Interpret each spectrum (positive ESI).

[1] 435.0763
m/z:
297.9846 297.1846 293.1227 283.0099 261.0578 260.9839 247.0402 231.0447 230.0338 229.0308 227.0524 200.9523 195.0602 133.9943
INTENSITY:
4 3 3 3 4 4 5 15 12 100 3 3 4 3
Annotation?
Ion formula probably C14H20NaO14+. This scan alone may not settle the call. (p = 0.89). Elutes at 25 s.
Fragment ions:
229.0308 C7H10NaO7+
231.0447 C7H12NaO7+
247.0402 C7H12NaO8+

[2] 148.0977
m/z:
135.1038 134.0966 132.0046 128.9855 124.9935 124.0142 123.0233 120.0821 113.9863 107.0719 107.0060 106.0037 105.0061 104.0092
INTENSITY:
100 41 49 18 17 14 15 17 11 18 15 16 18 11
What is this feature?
Ion formula probably C6H14NO3+. Much of the strong signal is not assigned to this ion. Elutes at 136 s.

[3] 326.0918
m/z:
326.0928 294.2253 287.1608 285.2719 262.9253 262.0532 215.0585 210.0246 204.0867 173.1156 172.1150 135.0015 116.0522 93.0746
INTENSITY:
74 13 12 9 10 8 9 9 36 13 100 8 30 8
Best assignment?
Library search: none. Tentative formulas, best first: C11H20NO8S+ (51% of fragment height). Elutes at 474 s.

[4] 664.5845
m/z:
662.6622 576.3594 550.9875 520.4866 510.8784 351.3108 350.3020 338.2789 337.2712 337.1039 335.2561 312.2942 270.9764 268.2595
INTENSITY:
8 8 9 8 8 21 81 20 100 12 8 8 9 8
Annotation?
Ion formula probably C41H78NO5+. This scan alone may not settle the call. (p = 0.71). Elutes at 721 s.
Fragment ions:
335.2561 C21H35O3+
337.2712 C21H37O3+
350.3020 C22H40NO2+

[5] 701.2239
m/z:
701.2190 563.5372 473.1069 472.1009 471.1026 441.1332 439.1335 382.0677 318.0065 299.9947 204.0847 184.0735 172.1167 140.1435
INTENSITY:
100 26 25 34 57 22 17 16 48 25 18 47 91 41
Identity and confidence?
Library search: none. Formula: undetermined. By mass alone: 140.1435 C9H18N+. Elutes at 762 s.

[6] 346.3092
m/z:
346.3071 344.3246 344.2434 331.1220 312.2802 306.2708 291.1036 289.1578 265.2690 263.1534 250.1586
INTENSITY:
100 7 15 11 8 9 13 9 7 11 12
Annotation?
Ion formula probably C21H41NNaO+. This ion alone may not settle the call. Elutes at 798 s.

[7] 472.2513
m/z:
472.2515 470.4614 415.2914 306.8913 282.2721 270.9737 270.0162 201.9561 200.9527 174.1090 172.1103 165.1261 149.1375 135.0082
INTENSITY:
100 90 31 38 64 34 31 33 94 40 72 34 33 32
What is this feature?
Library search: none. Formula: undetermined. By mass alone: 149.1375 C5H17N4O+. Elutes at 801 s.

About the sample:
Organism or sample type: Lactobacillus fermentum
Acquired on: maXis
Sample metadata: material: biofilm extract
Project: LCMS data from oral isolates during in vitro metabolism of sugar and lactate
